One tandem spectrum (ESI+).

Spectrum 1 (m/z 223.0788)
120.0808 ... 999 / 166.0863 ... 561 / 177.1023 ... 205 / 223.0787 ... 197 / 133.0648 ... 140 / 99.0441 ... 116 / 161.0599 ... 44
Low-mass fragments fit 99.0441 C5H7O2+. tR 2.5 min.

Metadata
Source given for the study: environmental samples
Mass spectrometer: Q Exactive
Study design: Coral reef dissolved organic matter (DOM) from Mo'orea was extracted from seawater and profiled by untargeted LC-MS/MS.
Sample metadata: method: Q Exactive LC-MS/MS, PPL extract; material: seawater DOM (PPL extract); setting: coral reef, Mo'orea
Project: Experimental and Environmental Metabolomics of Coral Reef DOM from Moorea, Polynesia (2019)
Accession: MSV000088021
